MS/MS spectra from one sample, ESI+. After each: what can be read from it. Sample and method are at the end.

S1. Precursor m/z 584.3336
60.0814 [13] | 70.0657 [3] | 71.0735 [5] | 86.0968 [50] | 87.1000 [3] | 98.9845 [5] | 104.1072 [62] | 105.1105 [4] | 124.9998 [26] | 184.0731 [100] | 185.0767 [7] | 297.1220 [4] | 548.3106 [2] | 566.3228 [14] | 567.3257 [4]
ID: Tentatively the lipid LPC 22:6;O (C30H50NO8P, [M+H]+). RT = 2.7 min.
Peak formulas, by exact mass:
m/z 60.0814 C3H10N+
m/z 86.0968 C5H12N+
m/z 98.9845 H4O4P+
m/z 104.1072 C5H14NO+
m/z 124.9998 C2H6O4P+
m/z 184.0731 C5H15NO4P+
m/z 566.3228 C30H49NO7P+

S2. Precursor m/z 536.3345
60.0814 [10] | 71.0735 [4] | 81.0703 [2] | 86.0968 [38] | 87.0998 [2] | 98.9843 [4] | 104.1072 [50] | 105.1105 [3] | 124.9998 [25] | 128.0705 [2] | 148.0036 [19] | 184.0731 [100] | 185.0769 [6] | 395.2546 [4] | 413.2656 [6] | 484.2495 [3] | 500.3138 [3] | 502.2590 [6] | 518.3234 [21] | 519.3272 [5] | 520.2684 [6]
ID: Ion C26H51NO8P+, likely [M+H]+ of C26H50NO8P; structure open. RT = 2.7 min.
Peak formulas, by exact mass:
m/z 60.0814 C3H10N+
m/z 86.0968 C5H12N+
m/z 104.1072 C5H14NO+
m/z 124.9998 C2H6O4P+
m/z 184.0731 C5H15NO4P+
m/z 413.2656 C19H42O7P+
m/z 518.3234 C26H49NO7P+

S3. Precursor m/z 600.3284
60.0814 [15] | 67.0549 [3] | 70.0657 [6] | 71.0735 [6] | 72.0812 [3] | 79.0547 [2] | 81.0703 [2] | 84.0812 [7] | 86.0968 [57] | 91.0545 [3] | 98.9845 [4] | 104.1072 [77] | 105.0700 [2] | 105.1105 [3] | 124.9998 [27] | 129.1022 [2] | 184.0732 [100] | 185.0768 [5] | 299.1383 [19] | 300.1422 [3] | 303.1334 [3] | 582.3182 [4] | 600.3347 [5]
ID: Ion C30H51NO9P+, likely [M+H]+ of C30H50NO9P; structure open. Class: Glycerophospholipids. RT = 2.7 min.
Peak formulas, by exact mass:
m/z 60.0814 C3H10N+
m/z 70.0657 C4H8N+
m/z 84.0812 C5H10N+
m/z 86.0968 C5H12N+
m/z 98.9845 H4O4P+
m/z 104.1072 C5H14NO+
m/z 124.9998 C2H6O4P+
m/z 184.0732 C5H15NO4P+
m/z 299.1383 C14H21NO6+•
m/z 582.3182 C30H49NO8P+
m/z 600.3347 C30H51NO9P+ (precursor)

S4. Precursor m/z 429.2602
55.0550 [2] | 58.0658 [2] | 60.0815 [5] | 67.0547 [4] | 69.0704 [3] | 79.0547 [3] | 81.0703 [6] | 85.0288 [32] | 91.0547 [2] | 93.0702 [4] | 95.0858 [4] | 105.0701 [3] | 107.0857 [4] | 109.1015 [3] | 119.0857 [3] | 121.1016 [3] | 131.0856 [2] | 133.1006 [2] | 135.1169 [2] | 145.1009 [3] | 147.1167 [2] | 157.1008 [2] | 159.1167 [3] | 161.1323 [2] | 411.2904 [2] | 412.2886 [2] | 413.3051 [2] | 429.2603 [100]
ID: Ion C24H38NaO5+, likely [M+Na]+ of C24H38O5; structure open. This scan alone may not settle the call. RT = 2.7 min.
Peak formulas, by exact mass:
m/z 55.0550 C4H7+
m/z 67.0547 C5H7+
m/z 69.0704 C5H9+
m/z 79.0547 C6H7+
m/z 81.0703 C6H9+
m/z 85.0288 C4H5O2+
m/z 91.0547 C7H7+
m/z 93.0702 C7H9+
m/z 95.0858 C7H11+
m/z 105.0701 C8H9+
m/z 107.0857 C8H11+
m/z 109.1015 C8H13+
m/z 119.0857 C9H11+
m/z 121.1016 C9H13+
m/z 131.0856 C10H11+
m/z 133.1006 C10H13+
m/z 135.1169 C10H15+
m/z 145.1009 C11H13+
m/z 147.1167 C11H15+
m/z 157.1008 C12H13+
m/z 159.1167 C12H15+
m/z 161.1323 C12H17+
m/z 429.2603 C24H38NaO5+ (precursor)

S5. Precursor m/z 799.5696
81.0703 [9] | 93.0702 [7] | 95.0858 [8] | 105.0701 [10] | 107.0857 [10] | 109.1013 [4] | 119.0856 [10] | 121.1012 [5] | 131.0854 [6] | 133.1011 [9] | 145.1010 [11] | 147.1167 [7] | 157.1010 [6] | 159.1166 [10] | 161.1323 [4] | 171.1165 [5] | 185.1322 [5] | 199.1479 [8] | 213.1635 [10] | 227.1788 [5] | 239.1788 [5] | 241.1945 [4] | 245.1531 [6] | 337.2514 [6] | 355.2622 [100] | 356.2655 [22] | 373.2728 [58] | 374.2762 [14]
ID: Best ion formula, uncertain: C48H79O9+. Another ion of the same compound would help confirm this. RT = 2.7 min.
Peak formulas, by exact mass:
m/z 81.0703 C6H9+
m/z 93.0702 C7H9+
m/z 95.0858 C7H11+
m/z 105.0701 C8H9+
m/z 107.0857 C8H11+
m/z 109.1013 C8H13+
m/z 119.0856 C9H11+
m/z 121.1012 C9H13+
m/z 131.0854 C10H11+
m/z 133.1011 C10H13+
m/z 145.1010 C11H13+
m/z 147.1167 C11H15+
m/z 157.1010 C12H13+
m/z 159.1166 C12H15+
m/z 161.1323 C12H17+
m/z 171.1165 C13H15+
m/z 185.1322 C14H17+
m/z 199.1479 C15H19+
m/z 213.1635 C16H21+
m/z 227.1788 C17H23+
m/z 239.1788 C18H23+
m/z 245.1531 C16H21O2+
m/z 355.2622 C24H35O2+
m/z 373.2728 C24H37O3+

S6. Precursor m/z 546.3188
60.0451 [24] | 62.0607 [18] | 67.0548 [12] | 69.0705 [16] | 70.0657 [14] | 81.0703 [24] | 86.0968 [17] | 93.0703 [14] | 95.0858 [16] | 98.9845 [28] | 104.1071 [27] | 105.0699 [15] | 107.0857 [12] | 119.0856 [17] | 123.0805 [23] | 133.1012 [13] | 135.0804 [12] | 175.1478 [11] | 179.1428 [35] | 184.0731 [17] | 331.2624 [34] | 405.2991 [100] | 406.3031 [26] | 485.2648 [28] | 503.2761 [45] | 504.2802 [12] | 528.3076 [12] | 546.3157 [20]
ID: Best ion formula, uncertain: C27H49NO8P+. RT = 2.8 min.
Peak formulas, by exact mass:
m/z 60.0451 C2H6NO+
m/z 62.0607 C2H8NO+
m/z 67.0548 C5H7+
m/z 69.0705 C5H9+
m/z 70.0657 C4H8N+
m/z 81.0703 C6H9+
m/z 86.0968 C5H12N+
m/z 93.0703 C7H9+
m/z 95.0858 C7H11+
m/z 98.9845 H4O4P+
m/z 104.1071 C5H14NO+
m/z 105.0699 C8H9+
m/z 107.0857 C8H11+
m/z 119.0856 C9H11+
m/z 123.0805 C8H11O+
m/z 133.1012 C10H13+
m/z 135.0804 C9H11O+
m/z 175.1478 C13H19+
m/z 179.1428 C12H19O+
m/z 184.0731 C5H15NO4P+
m/z 331.2624 C22H35O2+
m/z 405.2991 C25H41O4+
m/z 485.2648 C25H42O7P+
m/z 503.2761 C25H44O8P+
m/z 528.3076 C27H47NO7P+
m/z 546.3157 C27H49NO8P+ (precursor)

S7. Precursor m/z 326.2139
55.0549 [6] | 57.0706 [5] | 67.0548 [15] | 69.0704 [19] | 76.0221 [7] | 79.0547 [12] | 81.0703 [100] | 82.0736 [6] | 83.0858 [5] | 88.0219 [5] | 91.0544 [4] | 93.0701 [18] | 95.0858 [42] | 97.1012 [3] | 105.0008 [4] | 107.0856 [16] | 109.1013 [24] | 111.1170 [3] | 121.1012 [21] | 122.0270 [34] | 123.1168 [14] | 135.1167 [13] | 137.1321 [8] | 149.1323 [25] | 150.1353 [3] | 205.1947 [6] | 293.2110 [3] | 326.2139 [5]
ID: [M+H]+ of C18H31NO2S, probably S-farnesylcysteine, CC(C)=CCCC(C)=CCCC(C)=CCSCC(N)C(=O)O. RT = 2.7 min.
Structure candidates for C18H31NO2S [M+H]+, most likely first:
S-farnesylcysteine, CC(C)=CCCC(C)=CCCC(C)=CCSCC(N)C(=O)O (70%)
CC(C)=CCCC(C)=CCCC(C)=CCNC(CS)C(=O)O (8%)
not listed (22%)
Peak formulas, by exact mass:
m/z 55.0549 C4H7+ (piece *C=C(C)C)
m/z 57.0706 C4H9+ (piece *C=C(C)C)
m/z 67.0548 C5H7+
m/z 69.0704 C5H9+ (piece *CC=C(C)C)
m/z 76.0221 C2H6NS+
m/z 79.0547 C6H7+
m/z 81.0703 C6H9+
m/z 83.0858 C6H11+ (piece *CCC=C(C)C)
m/z 88.0219 C3H6NS+
m/z 91.0544 C7H7+
m/z 93.0701 C7H9+
m/z 95.0858 C7H11+
m/z 105.0008 C3H5O2S+
m/z 107.0856 C8H11+
m/z 109.1013 C8H13+
m/z 121.1012 C9H13+
m/z 122.0270 C3H8NO2S+
m/z 123.1168 C9H15+ (piece *C=C(C)CCC=C(C)C)
m/z 135.1167 C10H15+
m/z 137.1321 C10H17+ (piece *CC=C(C)CCC=C(C)C)
m/z 149.1323 C11H17+
m/z 205.1947 C15H25+ (piece *CC=C(C)CCC=C(C)CCC=C(C)C)
m/z 326.2139 C18H32NO2S+ (precursor)

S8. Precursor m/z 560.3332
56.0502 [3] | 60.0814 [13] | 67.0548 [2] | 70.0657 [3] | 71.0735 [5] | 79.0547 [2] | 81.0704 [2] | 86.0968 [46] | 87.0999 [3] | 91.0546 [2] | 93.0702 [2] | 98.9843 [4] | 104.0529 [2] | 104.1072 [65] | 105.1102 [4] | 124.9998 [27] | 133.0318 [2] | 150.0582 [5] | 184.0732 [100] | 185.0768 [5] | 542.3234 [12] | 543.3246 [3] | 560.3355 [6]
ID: Ion C28H51NO8P+, likely [M+H]+ of C28H50NO8P; structure open. RT = 2.7 min.
Peak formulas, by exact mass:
m/z 60.0814 C3H10N+
m/z 86.0968 C5H12N+
m/z 104.1072 C5H14NO+
m/z 124.9998 C2H6O4P+
m/z 184.0732 C5H15NO4P+
m/z 542.3234 C28H49NO7P+
m/z 560.3355 C28H51NO8P+ (precursor)

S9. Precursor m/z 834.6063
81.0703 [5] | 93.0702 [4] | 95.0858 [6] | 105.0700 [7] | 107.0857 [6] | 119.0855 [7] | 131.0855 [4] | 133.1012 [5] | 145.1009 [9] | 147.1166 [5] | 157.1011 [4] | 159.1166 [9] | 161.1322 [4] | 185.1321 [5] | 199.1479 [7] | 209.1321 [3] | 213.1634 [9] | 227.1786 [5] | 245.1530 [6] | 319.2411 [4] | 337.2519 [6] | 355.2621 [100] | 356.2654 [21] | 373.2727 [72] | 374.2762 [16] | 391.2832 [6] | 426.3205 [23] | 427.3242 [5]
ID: [2M+NH4]+ of C24H40O5; best candidate, uncertain: Muricholic acid, CC(CCC(=O)O)C1CCC2C3C(O)C(O)C4CC(O)CCC4(C)C3CCC12C. Another ion of the same compound would help confirm this. RT = 2.7 min.
Peak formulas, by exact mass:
m/z 81.0703 C6H9+
m/z 95.0858 C7H11+
m/z 105.0700 C8H9+
m/z 107.0857 C8H11+
m/z 119.0855 C9H11+
m/z 131.0855 C10H11+
m/z 133.1012 C10H13+
m/z 145.1009 C11H13+
m/z 147.1166 C11H15+
m/z 159.1166 C12H15+
m/z 185.1321 C14H17+
m/z 199.1479 C15H19+
m/z 213.1634 C16H21+
m/z 245.1530 C16H21O2+
m/z 319.2411 C24H31+
m/z 337.2519 C24H33O+
m/z 355.2621 C24H35O2+
m/z 373.2727 C24H37O3+
m/z 391.2832 C24H39O4+
m/z 426.3205 C24H44NO5+

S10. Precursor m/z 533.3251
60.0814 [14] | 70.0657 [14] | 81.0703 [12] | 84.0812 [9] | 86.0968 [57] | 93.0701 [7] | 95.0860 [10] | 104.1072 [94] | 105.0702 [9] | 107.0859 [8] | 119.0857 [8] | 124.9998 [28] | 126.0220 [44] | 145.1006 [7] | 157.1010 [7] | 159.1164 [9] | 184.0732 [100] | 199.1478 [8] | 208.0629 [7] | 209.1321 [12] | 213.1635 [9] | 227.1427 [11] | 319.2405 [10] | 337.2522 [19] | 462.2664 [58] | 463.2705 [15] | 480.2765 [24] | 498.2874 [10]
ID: Tentative formulas, best first: C26H49N2O7S+ (90% of fragment height). If C26H49N2O7S+: peaks explained: 498.2874 C26H44NO6S+, 480.2765 C26H42NO5S+, 462.2664 C26H40NO4S+, 319.2405 C16H35N2O2S+, 227.1427 C16H19O+, 213.1635 C16H21+, 199.1478 C15H19+, 159.1164 C12H15+, 157.1010 C12H13+, 145.1006 C11H13+, 126.0220 C2H8NO3S+, 119.0857 C9H11+, 107.0859 C8H11+, 105.0702 C8H9+, 104.1072 C5H14NO+, 95.0860 C7H11+, 93.0701 C7H9+, 86.0968 C5H12N+, 84.0812 C5H10N+, 81.0703 C6H9+, 70.0657 C4H8N+, 60.0814 C3H10N+. RT = 2.8 min

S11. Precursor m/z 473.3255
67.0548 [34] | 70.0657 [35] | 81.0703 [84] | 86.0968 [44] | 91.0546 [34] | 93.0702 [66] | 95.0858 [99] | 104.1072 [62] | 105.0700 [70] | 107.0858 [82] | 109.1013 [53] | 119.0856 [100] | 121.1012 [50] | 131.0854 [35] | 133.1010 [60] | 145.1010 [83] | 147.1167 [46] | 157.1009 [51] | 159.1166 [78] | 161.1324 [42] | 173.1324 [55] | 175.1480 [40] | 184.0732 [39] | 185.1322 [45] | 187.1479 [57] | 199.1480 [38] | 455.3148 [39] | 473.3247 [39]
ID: Fragments with one fitting formula: 173.1324 C13H17+, 161.1324 C12H17+, 159.1166 C12H15+, 157.1009 C12H13+, 147.1167 C11H15+, 145.1010 C11H13+, 133.1010 C10H13+, 131.0854 C10H11+, 121.1012 C9H13+, 119.0856 C9H11+, 109.1013 C8H13+, 107.0858 C8H11+, 105.0700 C8H9+, 104.1072 C5H14NO+, 95.0858 C7H11+, 93.0702 C7H9+, 91.0546 C7H7+, 86.0968 C5H12N+, 81.0703 C6H9+, 70.0657 C4H8N+, 67.0548 C5H7+. RT = 2.8 min

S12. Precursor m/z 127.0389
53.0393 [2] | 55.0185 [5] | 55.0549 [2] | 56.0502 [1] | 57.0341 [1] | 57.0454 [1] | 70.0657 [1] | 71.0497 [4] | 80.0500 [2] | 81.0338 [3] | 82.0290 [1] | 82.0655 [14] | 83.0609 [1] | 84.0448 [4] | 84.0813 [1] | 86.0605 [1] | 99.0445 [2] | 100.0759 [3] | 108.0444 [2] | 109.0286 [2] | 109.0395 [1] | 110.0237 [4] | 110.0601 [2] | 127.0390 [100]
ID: Best ion formula, uncertain: C6H7O3+. RT = 2.7 min

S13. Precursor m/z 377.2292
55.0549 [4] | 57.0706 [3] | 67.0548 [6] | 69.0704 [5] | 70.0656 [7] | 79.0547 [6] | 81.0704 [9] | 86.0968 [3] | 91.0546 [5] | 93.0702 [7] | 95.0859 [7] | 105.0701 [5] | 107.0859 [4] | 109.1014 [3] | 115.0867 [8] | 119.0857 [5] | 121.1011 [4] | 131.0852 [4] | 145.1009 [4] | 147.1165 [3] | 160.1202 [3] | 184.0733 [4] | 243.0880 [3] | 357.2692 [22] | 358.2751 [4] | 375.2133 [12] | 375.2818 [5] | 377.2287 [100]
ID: Fragments with one fitting formula: 147.1165 C11H15+, 145.1009 C11H13+, 131.0852 C10H11+, 121.1011 C9H13+, 119.0857 C9H11+, 115.0867 C5H11N2O+, 109.1014 C8H13+, 107.0859 C8H11+, 105.0701 C8H9+, 95.0859 C7H11+, 93.0702 C7H9+, 91.0546 C7H7+, 86.0968 C5H12N+, 81.0704 C6H9+, 79.0547 C6H7+, 70.0656 C4H8N+, 69.0704 C5H9+, 67.0548 C5H7+, 57.0706 C4H9+, 55.0549 C4H7+. RT = 2.8 min

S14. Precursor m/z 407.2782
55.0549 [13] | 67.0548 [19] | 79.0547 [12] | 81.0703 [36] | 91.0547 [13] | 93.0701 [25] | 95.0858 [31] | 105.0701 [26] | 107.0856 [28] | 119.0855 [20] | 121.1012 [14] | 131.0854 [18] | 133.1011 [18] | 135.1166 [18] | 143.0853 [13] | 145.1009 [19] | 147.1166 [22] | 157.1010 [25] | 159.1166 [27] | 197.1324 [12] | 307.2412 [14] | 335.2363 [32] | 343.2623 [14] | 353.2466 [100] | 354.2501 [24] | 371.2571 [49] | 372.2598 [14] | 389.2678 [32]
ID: Ion C24H39O5+, likely [M+H]+ of C24H38O5; structure open. RT = 2.7 min.
Structure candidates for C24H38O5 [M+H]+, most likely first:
CC(CCC(=O)O)C1CCC2C3C(=O)C(O)C4CC(O)CCC4(C)C3CCC12C (5%)
3alpha,12beta-Dihydroxy-11-oxo-5beta-cholan-24-oic Acid, CC(CCC(=O)O)C1CCC2C3CCC4CC(O)CCC4(C)C3C(=O)C(O)C12C (4%)
CC(CCC(=O)O)C1CCC2C3C(=O)CC4CC(O)CCC4(C)C3C(O)CC12C (3%)
CC12CCC(O)CC1C(=O)CC1C2CCC2(C)C(C(CO)CCC(=O)O)CCC12 (in silico) (3%)
not listed (85%)
Peak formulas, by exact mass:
m/z 55.0549 C4H7+
m/z 67.0548 C5H7+
m/z 79.0547 C6H7+
m/z 81.0703 C6H9+
m/z 91.0547 C7H7+
m/z 93.0701 C7H9+
m/z 95.0858 C7H11+
m/z 105.0701 C8H9+
m/z 107.0856 C8H11+
m/z 119.0855 C9H11+
m/z 121.1012 C9H13+
m/z 131.0854 C10H11+
m/z 133.1011 C10H13+
m/z 135.1166 C10H15+
m/z 143.0853 C11H11+
m/z 145.1009 C11H13+
m/z 147.1166 C11H15+
m/z 157.1010 C12H13+
m/z 159.1166 C12H15+
m/z 197.1324 C15H17+
m/z 307.2412 C23H31+
m/z 335.2363 C24H31O+
m/z 343.2623 C23H35O2+
m/z 353.2466 C24H33O2+
m/z 371.2571 C24H35O3+
m/z 389.2678 C24H37O4+

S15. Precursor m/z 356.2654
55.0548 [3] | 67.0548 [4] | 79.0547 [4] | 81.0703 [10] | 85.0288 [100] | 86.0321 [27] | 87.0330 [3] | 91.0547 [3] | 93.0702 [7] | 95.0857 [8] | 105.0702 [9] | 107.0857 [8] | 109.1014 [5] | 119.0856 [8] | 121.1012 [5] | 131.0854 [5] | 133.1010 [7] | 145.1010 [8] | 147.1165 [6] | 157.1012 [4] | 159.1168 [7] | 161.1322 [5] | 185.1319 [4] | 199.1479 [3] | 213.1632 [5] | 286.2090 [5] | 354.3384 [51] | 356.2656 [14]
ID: Fragments with one fitting formula: 161.1322 C12H17+, 159.1168 C12H15+, 147.1165 C11H15+, 145.1010 C11H13+, 133.1010 C10H13+, 119.0856 C9H11+, 107.0857 C8H11+, 105.0702 C8H9+, 95.0857 C7H11+, 93.0702 C7H9+, 85.0288 C4H5O2+, 81.0703 C6H9+. RT = 2.7 min

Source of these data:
Sample origin: Mus musculus
Instrument: Q Exactive Plus
Study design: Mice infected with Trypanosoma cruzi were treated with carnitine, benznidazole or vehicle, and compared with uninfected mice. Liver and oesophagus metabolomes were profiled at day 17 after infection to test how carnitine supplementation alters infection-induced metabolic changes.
Run details: time: 17 days after infection; method: C8 column, positive mode, Q Exactive Plus; treatment: infected, carnitine; health: acute Chagas disease; material: liver; strain: C3H/HeJ
Data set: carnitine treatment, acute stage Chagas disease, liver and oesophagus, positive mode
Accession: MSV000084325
